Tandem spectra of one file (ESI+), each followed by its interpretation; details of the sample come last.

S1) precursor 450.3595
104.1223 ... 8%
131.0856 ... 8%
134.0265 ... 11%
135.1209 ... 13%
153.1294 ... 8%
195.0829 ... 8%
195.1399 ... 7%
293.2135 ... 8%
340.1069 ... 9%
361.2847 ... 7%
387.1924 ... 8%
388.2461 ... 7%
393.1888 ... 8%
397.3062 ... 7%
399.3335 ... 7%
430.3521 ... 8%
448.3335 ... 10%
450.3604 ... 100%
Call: Tentative composition C27H48NO4+. A better scan would help confirm this. tR 481 s.

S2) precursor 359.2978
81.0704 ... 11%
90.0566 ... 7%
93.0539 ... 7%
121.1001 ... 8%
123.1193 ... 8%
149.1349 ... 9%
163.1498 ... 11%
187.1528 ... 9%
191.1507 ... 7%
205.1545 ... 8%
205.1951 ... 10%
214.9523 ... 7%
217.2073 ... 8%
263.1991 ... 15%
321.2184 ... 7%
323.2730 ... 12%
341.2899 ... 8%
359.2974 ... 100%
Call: Losses from the precursor: H2O to 341.2899. Composition C24H39O2+; not identified further. A better scan would help confirm this. tR 487 s.

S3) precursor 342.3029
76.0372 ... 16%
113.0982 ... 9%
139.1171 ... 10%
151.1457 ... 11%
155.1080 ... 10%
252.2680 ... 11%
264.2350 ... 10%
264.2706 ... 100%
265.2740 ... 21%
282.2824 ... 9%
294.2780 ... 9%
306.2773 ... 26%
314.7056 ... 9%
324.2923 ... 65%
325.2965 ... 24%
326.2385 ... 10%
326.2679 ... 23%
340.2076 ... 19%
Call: Losses from the precursor: H2O to 324.2923. Main product ions: 326.2679 C19H36NO3+, 324.2923 C20H38NO2+, 306.2773 C20H36NO+, 264.2706 C18H34N+, 252.2680 C17H34N+, 155.1080 C9H15O2+. Tentatively the lipid Cer 20:1;O2 (C20H39NO3, [M+H]+). tR 500 s.

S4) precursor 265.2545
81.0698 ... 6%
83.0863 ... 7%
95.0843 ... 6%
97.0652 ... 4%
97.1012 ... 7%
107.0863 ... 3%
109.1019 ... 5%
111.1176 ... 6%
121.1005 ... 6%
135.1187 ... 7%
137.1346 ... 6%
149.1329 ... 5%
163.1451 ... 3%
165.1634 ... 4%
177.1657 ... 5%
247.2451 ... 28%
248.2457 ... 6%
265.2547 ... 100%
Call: Losses from the precursor: H2O to 247.2451. Composition C18H33O+; not identified further. Likely class: Fatty Acyls. tR 509 s.

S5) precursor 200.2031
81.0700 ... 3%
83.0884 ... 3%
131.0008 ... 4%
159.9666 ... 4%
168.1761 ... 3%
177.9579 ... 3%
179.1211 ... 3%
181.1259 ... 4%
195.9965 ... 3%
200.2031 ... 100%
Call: Losses from the precursor: CH4O to 168.1761. Tentative composition C12H26NO+. A better scan would help confirm this. tR 517 s.

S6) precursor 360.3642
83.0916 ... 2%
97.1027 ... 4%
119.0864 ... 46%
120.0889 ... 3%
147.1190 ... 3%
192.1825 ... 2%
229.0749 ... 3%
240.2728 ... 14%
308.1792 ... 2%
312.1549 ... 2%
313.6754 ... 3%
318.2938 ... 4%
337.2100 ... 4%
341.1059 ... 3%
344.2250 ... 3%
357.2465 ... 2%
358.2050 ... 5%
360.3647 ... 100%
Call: Tentative composition C25H46N+. A better scan would help confirm this. tR 534 s.

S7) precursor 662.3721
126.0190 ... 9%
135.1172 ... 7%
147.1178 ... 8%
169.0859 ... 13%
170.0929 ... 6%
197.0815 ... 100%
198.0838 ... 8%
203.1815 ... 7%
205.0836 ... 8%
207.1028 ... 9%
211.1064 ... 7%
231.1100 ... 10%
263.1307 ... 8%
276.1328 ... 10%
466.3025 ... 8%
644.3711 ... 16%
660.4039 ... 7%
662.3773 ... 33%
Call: Low-mass fragments fit 135.1172 C10H15+, 126.0190 C5H4NO3+. No formula scored well. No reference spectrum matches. tR 549 s.

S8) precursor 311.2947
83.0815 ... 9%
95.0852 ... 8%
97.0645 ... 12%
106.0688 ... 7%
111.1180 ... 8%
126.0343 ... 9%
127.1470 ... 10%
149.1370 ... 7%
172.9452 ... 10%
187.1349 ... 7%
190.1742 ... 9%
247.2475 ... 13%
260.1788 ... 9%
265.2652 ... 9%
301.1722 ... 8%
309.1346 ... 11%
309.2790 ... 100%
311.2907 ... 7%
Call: Fragment formulas: 127.1470 C9H19+, 111.1180 C8H15+, 97.0645 C6H9O+, 95.0852 C7H11+. Tentative composition C20H39O2+. tR 574 s.

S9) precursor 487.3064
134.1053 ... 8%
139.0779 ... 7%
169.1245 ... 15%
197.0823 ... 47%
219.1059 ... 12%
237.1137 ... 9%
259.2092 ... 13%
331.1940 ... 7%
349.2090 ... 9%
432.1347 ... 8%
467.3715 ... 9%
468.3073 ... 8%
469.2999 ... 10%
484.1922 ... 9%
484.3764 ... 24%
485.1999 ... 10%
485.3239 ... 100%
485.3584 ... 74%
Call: Tentative composition C29H43O6+. A better scan would help confirm this. Some main peaks are unassigned, so the spectrum may be mixed. tR 587 s.

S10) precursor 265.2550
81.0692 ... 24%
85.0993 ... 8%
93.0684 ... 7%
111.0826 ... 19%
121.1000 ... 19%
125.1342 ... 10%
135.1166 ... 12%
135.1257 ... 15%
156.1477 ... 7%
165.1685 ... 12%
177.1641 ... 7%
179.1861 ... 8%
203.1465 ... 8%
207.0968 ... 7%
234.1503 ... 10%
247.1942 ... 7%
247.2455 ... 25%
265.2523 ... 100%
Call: Losses from the precursor: H2O to 247.2455. Tentative composition C18H33O+. tR 624 s.

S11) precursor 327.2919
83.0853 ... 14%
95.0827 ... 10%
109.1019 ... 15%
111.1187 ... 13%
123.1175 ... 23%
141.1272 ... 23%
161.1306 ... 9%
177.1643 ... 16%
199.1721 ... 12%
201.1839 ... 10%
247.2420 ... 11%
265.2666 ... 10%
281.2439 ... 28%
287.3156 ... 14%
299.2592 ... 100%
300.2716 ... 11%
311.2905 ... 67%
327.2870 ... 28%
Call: Losses from the precursor: C2H4 to 299.2592. C20H39O3+; most likely C20H38O3 as [M+H]+. No structure assigned. A better scan would help confirm this. tR 637 s.

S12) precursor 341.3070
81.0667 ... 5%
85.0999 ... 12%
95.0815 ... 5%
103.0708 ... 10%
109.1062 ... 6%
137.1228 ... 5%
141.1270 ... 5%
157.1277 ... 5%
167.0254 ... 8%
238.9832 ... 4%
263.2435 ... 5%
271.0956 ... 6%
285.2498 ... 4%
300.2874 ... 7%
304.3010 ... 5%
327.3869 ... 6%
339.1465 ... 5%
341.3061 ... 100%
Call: Tentative composition C21H41O3+. tR 638 s.

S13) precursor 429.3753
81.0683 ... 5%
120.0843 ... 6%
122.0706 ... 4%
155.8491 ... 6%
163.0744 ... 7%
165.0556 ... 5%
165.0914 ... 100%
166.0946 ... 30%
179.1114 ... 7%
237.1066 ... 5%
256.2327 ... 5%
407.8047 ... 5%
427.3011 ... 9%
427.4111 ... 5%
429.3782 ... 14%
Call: Composition C29H49O2+; not identified further. A better scan would help confirm this. tR 669 s.

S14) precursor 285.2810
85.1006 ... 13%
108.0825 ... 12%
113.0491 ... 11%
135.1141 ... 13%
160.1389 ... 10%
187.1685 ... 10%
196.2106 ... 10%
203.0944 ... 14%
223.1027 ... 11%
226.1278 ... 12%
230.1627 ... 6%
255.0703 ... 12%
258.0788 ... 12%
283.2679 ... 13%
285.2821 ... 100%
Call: Composition C18H37O2+; not identified further. A better scan would help confirm this. tR 675 s.

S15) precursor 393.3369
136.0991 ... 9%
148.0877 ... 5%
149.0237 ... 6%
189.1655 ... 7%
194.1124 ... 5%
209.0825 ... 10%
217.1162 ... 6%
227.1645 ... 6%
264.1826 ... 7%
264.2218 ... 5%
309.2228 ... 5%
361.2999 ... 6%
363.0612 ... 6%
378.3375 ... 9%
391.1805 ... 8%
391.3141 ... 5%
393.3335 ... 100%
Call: Tentative composition C25H45O3+. This ion alone may not settle the call. tR 678 s.

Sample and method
Organism or sample type: Mus musculus
Acquired on: maXis
Method: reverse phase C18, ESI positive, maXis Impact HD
Strain: C57Bl/6
Material: feces
Treatment: high-fat diet
Extract: ethanol-water (9:1)
Antibiotics: none
Time: 6 months
Health: NASH, obese, no b or t cells
Project: Steatohepatitis progresses to cancer via immunosuppression of HCC directed CD8+ T cells
MassIVE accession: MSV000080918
